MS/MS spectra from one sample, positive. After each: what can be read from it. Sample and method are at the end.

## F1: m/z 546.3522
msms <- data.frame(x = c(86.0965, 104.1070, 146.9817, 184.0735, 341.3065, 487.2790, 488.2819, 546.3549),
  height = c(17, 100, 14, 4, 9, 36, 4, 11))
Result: Likely formula C26H54NO7P ([M+Na]+, ion C26H54NNaO7P+). Class: Glycerophospholipids. Estimated probability 0.98. Retention time: 436 s.
Peak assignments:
  546.3549 C26H54NNaO7P+ (precursor)
  487.2790 C23H45NaO7P+ (loss of C3H9N)
  146.9817 C2H5NaO4P+
  104.1070 C5H14NO+
  86.0965 C5H12N+

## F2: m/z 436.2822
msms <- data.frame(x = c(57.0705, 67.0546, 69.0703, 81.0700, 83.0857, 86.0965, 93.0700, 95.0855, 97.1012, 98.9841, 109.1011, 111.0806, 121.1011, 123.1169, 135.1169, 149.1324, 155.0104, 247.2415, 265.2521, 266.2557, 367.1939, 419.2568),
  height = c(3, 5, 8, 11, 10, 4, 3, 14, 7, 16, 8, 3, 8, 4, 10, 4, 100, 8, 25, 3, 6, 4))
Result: Best ion formula, uncertain: C21H43NO6P+. Class: Glycerophospholipids. Estimated probability 0.89. Retention time: 437 s.
Peak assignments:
  265.2521 C18H33O+ (loss of C3H10NO5P)
  247.2415 C18H31+ (loss of C3H12NO6P)
  155.0104 C3H8O5P+
  149.1324 C11H17+
  135.1169 C10H15+
  123.1169 C9H15+
  121.1011 C9H13+
  109.1011 C8H13+
  98.9841 H4O4P+
  97.1012 C7H13+
  95.0855 C7H11+
  86.0965 C5H12N+
  83.0857 C6H11+
  81.0700 C6H9+
  69.0703 C5H9+
  67.0546 C5H7+

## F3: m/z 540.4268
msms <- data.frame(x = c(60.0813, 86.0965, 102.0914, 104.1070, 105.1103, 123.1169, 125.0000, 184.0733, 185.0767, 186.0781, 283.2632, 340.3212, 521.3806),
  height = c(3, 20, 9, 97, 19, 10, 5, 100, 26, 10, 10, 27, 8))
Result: By mass alone: 123.1169 C9H15+, 104.1070 C5H14NO+, 102.0914 C5H12NO+, 86.0965 C5H12N+. Often a marker: 104.1070 (choline); isomers are possible. Retention time: 437 s.

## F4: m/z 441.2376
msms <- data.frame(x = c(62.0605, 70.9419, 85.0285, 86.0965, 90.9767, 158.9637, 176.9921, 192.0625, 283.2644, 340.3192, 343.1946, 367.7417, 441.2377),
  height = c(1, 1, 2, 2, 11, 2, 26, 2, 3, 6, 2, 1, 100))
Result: Tentatively CPA(18:1(9Z)/0:0), CCCCCCCCC=CCCCCCCCC(=O)OCC1COP(=O)(O)O1 or a related isomer (C21H39O6P, [M+Na]+). A better scan would help confirm this. Estimated probability 0.53. Retention time: 438 s.
Peak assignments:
  441.2377 C21H39NaO6P+ (precursor)
  176.9921 C3H7NaO5P+
  85.0285 C4H5O2+
Structure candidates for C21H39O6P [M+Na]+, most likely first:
  CPA(18:1(9Z)/0:0), CCCCCCCCC=CCCCCCCCC(=O)OCC1COP(=O)(O)O1, p=0.53
  not listed, p=0.47

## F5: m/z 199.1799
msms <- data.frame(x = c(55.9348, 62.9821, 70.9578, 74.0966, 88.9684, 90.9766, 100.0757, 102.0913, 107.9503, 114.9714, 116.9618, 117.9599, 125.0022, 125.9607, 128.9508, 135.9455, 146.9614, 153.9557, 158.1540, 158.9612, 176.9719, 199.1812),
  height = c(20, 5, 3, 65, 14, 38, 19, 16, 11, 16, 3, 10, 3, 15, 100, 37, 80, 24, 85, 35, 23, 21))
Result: Best ion formula, uncertain: C11H23N2O+. Some main peaks are unassigned, so the spectrum may be mixed. Retention time: 438 s.

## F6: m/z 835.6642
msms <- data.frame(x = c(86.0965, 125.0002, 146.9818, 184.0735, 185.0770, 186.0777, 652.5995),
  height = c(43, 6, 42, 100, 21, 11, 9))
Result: Best ion formula, uncertain: C47H93N2NaO6P+. Estimated probability 0.60. Retention time: 439 s.
Peak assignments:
  652.5995 C42H79NNaO2+ (loss of C5H14NO4P)
  146.9818 C2H5NaO4P+
  86.0965 C5H12N+

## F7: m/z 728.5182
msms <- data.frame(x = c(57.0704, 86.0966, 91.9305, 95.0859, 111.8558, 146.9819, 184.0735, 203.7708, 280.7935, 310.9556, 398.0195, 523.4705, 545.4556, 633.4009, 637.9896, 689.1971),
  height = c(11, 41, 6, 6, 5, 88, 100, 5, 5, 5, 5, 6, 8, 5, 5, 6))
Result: Best ion formula, uncertain: C38H76NNaO8P+. Class: Glycerophospholipids. Estimated probability 0.87. Retention time: 439 s.
Peak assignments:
  146.9819 C2H5NaO4P+
  95.0859 C7H11+
  86.0966 C5H12N+
  57.0704 C4H9+

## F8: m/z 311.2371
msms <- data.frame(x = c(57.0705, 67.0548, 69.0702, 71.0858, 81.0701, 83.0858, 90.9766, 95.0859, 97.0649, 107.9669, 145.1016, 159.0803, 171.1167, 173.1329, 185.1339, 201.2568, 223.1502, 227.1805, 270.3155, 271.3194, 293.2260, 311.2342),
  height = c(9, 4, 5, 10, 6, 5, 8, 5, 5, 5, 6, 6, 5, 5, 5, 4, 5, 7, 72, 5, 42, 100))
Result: Losses from the precursor: H2O to 293.2260. By mass alone: 173.1329 C13H17+, 171.1167 C13H15+, 145.1016 C11H13+, 97.0649 C6H9O+, 95.0859 C7H11+, 83.0858 C6H11+, 81.0701 C6H9+, 71.0858 C5H11+, 69.0702 C5H9+, 67.0548 C5H7+, 57.0705 C4H9+. Retention time: 440 s.

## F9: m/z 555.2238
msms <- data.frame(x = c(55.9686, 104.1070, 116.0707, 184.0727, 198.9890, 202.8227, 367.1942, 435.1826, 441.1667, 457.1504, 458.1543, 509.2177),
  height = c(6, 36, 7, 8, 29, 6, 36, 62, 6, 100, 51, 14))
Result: Losses from the precursor: CH2O2 to 509.2177. By mass alone: 116.0707 C5H10NO2+, 104.1070 C5H14NO+. Often a marker: 104.1070 (choline); isomers are possible. Tentative formulas, best first: C26H36N4NaO6S+ (score 0.08, explains 84%). Retention time: 440 s.

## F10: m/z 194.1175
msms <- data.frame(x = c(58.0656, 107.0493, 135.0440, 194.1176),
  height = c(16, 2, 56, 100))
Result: [M]+ of C11H16NO2; best candidate, uncertain: (4-carboxyphenyl)methyl-trimethylazanium, C[N+](C)(C)Cc1ccc(C(=O)O)cc1. Estimated probability 0.58. Retention time: 441 s.
Peak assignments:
  194.1176 C11H16NO2+ (precursor)
  135.0440 C8H7O2+ (loss of C3H9N)
  107.0493 C7H7O+ (loss of C4H9NO)
  58.0656 C3H8N+ (loss of C8H8O2)
Structure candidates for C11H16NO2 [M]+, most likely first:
  (4-carboxyphenyl)methyl-trimethylazanium, C[N+](C)(C)Cc1ccc(C(=O)O)cc1, p=0.58
  (3-carboxyphenyl)methyl-trimethylazanium, C[N+](C)(C)Cc1cccc(C(=O)O)c1, p=0.06
  not listed, p=0.36

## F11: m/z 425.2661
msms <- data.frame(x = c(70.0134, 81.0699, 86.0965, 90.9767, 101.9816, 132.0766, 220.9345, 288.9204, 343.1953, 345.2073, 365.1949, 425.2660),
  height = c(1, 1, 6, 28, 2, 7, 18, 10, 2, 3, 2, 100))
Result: By mass alone: 86.0965 C5H12N+, 81.0699 C6H9+. Often a marker: 86.0965 (leucine or isoleucine immonium); isomers are possible. Retention time: 441 s.

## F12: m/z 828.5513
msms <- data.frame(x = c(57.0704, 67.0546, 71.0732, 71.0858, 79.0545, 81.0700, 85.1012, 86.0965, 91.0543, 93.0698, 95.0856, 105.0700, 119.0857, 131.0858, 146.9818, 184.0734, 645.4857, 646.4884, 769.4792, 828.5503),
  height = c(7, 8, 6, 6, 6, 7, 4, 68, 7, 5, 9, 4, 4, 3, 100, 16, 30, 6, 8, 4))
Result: Likely formula C46H80NO8P ([M+Na]+, ion C46H80NNaO8P+). Class: Glycerophospholipids. Estimated probability 0.84. Retention time: 444 s.
Peak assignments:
  828.5503 C46H80NNaO8P+ (precursor)
  769.4792 C43H71NaO8P+ (loss of C3H9N)
  146.9818 C2H5NaO4P+
  95.0856 C7H11+
  93.0698 C7H9+
  91.0543 C7H7+
  86.0965 C5H12N+
  81.0700 C6H9+
  79.0545 C6H7+
  71.0858 C5H11+
  67.0546 C5H7+
  57.0704 C4H9+

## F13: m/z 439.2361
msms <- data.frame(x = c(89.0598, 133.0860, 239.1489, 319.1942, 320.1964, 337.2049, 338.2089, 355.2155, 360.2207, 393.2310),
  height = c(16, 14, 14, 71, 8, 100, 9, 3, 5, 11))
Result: Losses from the precursor: CH2O2 to 393.2310. By mass alone: 133.0860 C6H13O3+, 89.0598 C4H9O2+. Often a marker: 89.0598 (polyethylene glycol unit); isomers are possible. Tentative formulas, best first: C20H39O8S+ (score 0.41, explains 86%). Retention time: 446 s.

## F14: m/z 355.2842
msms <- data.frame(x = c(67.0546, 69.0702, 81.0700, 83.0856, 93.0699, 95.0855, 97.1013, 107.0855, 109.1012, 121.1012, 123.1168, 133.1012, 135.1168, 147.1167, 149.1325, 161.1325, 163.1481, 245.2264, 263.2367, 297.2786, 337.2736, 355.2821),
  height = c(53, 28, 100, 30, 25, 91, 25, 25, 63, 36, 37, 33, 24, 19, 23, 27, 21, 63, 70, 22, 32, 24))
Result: Likely formula C21H38O4 ([M+H]+, ion C21H39O4+). Estimated probability 0.97. Retention time: 446 s.
Peak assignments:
  355.2821 C21H39O4+ (precursor)
  337.2736 C21H37O3+ (loss of H2O)
  297.2786 C19H37O2+ (loss of C2H2O2)
  263.2367 C18H31O+ (loss of C3H8O3)
  245.2264 C18H29+ (loss of C3H10O4)
  163.1481 C12H19+ (loss of C9H20O4)
  161.1325 C12H17+ (loss of C9H22O4)
  149.1325 C11H17+
  147.1167 C11H15+
  135.1168 C10H15+
  133.1012 C10H13+
  123.1168 C9H15+
  121.1012 C9H13+
  109.1012 C8H13+
  107.0855 C8H11+
  97.1013 C7H13+
  95.0855 C7H11+
  93.0699 C7H9+
  83.0856 C6H11+
  81.0700 C6H9+
  69.0702 C5H9+
  67.0546 C5H7+

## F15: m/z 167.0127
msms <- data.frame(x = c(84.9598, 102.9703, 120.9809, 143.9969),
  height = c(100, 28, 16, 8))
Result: Reads as inorganic or metal-containing ion. Estimated probability 0.80. Retention time: 447 s.

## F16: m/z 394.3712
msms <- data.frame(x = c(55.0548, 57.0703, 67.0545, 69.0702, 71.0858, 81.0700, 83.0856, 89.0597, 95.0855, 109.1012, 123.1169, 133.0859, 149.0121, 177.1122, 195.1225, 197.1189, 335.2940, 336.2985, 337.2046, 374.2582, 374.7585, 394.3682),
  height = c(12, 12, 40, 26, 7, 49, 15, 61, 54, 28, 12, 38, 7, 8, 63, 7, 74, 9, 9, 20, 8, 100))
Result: By mass alone: 133.0859 C6H13O3+, 123.1169 C9H15+, 109.1012 C8H13+, 95.0855 C7H11+, 89.0597 C4H9O2+, 83.0856 C6H11+, 81.0700 C6H9+, 71.0858 C5H11+, 69.0702 C5H9+, 67.0545 C5H7+, 57.0703 C4H9+, 55.0548 C4H7+. Often a marker: 133.0859 (polyethylene glycol unit), 89.0597 (polyethylene glycol unit); isomers are possible. Retention time: 448 s.

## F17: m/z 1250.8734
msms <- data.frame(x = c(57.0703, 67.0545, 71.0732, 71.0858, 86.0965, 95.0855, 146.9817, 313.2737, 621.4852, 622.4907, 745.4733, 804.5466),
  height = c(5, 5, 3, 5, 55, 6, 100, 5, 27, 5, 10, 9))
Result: By mass alone: 95.0855 C7H11+, 86.0965 C5H12N+, 71.0858 C5H11+, 67.0545 C5H7+. Retention time: 450 s.

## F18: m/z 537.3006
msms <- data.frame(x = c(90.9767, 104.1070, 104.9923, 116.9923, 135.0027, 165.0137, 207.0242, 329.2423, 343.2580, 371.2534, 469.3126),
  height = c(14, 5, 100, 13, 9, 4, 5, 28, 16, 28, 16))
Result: Tentative formulas, best first: C26H50O7PS+ (score 0.88, explains 87%). Top candidate: [M+H]+ of C26H49O7PS. Retention time: 451 s.

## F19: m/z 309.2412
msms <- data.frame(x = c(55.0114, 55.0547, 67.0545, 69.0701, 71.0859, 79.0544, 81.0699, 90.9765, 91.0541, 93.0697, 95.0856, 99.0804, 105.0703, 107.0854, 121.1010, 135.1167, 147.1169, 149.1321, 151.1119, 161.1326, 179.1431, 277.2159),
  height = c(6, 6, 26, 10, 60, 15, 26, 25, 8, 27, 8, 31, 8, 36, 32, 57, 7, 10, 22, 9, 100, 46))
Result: A weak lead: FA 18:3;O methyl ester, C19H32O3, [M+H]+. Estimated probability 0.63. Retention time: 451 s.
Peak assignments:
  277.2159 C18H29O2+ (loss of CH4O)
  179.1431 C12H19O+ (loss of C7H14O2)
  161.1326 C12H17+ (loss of C7H16O3)
  151.1119 C10H15O+ (loss of C9H18O2)
  149.1321 C11H17+ (loss of C8H16O3)
  147.1169 C11H15+ (loss of C8H18O3)
  135.1167 C10H15+ (loss of C9H18O3)
  121.1010 C9H13+ (loss of C10H20O3)
  107.0854 C8H11+
  105.0703 C8H9+
  99.0804 C6H11O+
  95.0856 C7H11+
  93.0697 C7H9+
  91.0541 C7H7+
  81.0699 C6H9+
  79.0544 C6H7+
  71.0859 C5H11+
  69.0701 C5H9+
  67.0545 C5H7+
  55.0547 C4H7+

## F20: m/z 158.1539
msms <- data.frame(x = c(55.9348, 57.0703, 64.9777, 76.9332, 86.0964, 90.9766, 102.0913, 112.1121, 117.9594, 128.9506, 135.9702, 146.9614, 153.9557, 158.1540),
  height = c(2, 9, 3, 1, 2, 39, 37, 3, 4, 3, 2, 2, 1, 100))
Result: Likely formula C9H19NO ([M+H]+, ion C9H20NO+). Estimated probability 0.89. Retention time: 452 s.
Peak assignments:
  158.1540 C9H20NO+ (precursor)
  112.1121 C7H14N+ (loss of C2H6O)
  102.0913 C5H12NO+ (loss of C4H8)
  86.0964 C5H12N+ (loss of C4H8O)
  57.0703 C4H9+ (loss of C5H11NO)

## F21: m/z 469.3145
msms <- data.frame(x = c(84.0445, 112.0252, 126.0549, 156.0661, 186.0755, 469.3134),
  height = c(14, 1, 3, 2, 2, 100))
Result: Best ion formula, uncertain: C24H46NaO7+. Another ion of the same compound would help confirm this. Retention time: 453 s.

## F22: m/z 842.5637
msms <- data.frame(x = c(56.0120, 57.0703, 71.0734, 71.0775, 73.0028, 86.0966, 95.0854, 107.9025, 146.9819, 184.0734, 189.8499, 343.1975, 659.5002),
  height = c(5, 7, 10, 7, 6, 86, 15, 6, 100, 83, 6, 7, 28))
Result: Likely formula C47H82NO8P ([M+Na]+, ion C47H82NNaO8P+). Class: Glycerophospholipids. Estimated probability 0.83. Retention time: 453 s.
Peak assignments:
  146.9819 C2H5NaO4P+
  95.0854 C7H11+
  86.0966 C5H12N+
  57.0703 C4H9+
